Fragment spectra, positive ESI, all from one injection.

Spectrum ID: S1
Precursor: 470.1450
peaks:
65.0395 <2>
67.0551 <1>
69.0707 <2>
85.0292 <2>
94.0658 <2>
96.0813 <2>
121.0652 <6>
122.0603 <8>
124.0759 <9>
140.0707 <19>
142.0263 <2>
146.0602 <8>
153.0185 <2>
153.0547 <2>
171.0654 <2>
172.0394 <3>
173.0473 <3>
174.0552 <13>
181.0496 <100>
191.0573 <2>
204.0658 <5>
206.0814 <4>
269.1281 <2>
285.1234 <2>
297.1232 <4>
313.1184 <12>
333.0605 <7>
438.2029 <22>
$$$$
Formula candidates: C21H26N3NaO6P+, score 0.14. Fragments with one fitting formula: 140.0707 C7H10NO2+, 124.0759 C7H10NO+, 122.0603 C7H8NO+, 121.0652 C8H9O+. CE 27.5.

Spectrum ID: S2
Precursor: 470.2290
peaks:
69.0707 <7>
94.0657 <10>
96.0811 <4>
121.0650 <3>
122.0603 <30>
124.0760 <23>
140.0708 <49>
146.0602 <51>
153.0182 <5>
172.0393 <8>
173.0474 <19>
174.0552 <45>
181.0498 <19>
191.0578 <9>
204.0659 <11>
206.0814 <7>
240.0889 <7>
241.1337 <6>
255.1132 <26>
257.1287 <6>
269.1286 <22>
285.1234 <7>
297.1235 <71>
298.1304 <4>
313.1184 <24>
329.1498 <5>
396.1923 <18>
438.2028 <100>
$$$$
Peaks explained: 438.2028 C24H28N3O5+, 297.1235 C17H17N2O3+, 174.0552 C10H8NO2+, 146.0602 C9H8NO+, 140.0708 C7H10NO2+, 122.0603 C7H8NO+. Tentative composition C25H32N3O6+. CE 27.5.

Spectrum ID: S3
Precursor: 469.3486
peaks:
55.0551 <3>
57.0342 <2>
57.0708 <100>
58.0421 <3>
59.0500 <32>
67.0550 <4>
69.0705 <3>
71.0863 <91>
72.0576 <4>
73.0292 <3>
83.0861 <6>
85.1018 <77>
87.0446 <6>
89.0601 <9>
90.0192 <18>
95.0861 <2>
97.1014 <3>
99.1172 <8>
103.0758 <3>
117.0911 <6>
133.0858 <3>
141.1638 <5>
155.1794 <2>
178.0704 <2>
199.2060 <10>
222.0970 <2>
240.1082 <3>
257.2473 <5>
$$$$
Fragments with one fitting formula: 117.0911 C6H13O2+, 99.1172 C7H15+, 89.0601 C4H9O2+, 87.0446 C4H7O2+, 85.1018 C6H13+. CE 27.5.

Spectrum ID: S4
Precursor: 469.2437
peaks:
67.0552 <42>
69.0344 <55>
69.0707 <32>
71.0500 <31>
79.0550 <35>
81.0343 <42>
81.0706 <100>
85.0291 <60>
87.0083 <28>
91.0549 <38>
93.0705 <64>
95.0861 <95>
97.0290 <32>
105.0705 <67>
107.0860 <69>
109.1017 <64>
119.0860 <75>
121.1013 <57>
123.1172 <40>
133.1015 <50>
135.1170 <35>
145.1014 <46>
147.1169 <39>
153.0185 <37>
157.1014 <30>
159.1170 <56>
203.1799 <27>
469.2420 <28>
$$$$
Peaks explained: 119.0860 C9H11+, 107.0860 C8H11+, 105.0705 C8H9+, 95.0861 C7H11+, 93.0705 C7H9+, 81.0706 C6H9+. Ion C24H37O9+, likely [M+H]+ of C24H36O9; structure open. CE 27.5.

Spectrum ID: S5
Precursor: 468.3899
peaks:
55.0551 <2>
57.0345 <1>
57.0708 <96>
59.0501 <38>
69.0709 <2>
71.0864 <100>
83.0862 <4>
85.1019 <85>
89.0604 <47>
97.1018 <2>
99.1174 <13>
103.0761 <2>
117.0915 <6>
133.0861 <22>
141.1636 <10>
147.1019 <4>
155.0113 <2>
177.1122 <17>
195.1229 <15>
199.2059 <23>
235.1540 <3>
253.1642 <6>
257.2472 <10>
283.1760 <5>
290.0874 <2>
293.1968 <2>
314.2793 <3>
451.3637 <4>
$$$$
Main product ions: 199.2059 C13H27O+, 195.1229 C8H19O5+, 85.1019 C6H13+, 71.0864 C5H11+, 59.0501 C3H7O+, 57.0708 C4H9+. Tentatively Hexaethylene glycol monododecyl ether, CCCCCCCCCCCCOCCOCCOCCOCCOCCOCCO or a related isomer (C24H50O7, [M+NH4]+). Class: Organooxygen compounds. CE 27.5.
Structure candidates for C24H50O7 [M+NH4]+, most likely first: Hexaethylene glycol monododecyl ether, CCCCCCCCCCCCOCCOCCOCCOCCOCCOCCO, p=0.53 | not listed, p=0.47

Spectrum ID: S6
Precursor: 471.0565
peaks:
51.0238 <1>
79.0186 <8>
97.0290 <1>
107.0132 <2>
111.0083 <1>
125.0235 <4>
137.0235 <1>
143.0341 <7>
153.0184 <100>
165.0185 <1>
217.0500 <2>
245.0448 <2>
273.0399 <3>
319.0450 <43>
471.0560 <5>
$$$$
Peaks explained: 319.0450 C15H11O8+, 153.0184 C7H5O4+, 143.0341 C6H7O4+, 79.0186 C5H3O+. Tentatively O=C(Oc1c(-c2cc(O)c(O)c(O)c2)oc2cc(O)cc(O)c2c1=O)c1cc(O)c(O)c(O)c1 or a related isomer (C22H14O12, [M+H]+). Class: Flavonoids. CE 27.5.
Structure candidates for C22H14O12 [M+H]+, most likely first: O=C(Oc1c(-c2cc(O)c(O)c(O)c2)oc2cc(O)cc(O)c2c1=O)c1cc(O)c(O)c(O)c1, p=0.13 | O=C(Oc1cc(-c2oc3cc(O)cc(O)c3c(=O)c2O)cc(O)c1O)c1cc(O)c(O)c(O)c1 (in silico), p=0.03 | not listed, p=0.84

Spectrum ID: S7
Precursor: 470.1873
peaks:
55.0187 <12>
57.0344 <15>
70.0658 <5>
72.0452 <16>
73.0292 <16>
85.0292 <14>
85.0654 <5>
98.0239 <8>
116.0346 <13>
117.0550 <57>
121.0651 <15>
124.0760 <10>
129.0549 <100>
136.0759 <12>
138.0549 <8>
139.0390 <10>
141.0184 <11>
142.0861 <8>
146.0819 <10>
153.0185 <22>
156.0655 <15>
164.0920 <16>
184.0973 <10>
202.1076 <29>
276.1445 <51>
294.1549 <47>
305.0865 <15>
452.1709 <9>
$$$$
Peaks explained: 129.0549 C6H9O3+, 117.0550 C5H9O3+. Ion C18H32NO13+, likely [M+H]+ of C18H31NO13; structure open. CE 27.5.

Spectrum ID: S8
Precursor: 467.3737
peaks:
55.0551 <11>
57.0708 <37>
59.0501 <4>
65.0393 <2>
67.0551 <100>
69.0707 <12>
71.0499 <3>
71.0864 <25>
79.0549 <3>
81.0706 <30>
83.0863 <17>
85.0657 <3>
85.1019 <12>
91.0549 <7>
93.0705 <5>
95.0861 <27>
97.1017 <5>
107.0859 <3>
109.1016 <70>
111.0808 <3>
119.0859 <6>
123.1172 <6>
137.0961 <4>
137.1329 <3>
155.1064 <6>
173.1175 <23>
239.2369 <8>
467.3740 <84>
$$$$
Fragment formulas: 109.1016 C8H13+, 67.0551 C5H7+, 57.0708 C4H9+. Tentative composition C28H51O5+. CE 27.5.

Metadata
Organism listed for the study: Calliandra haematocephala
Mass spectrometer: Q Exactive
Title: Reference metabolome of Calliandra haematocephala, several tissues, redundant spectra removed
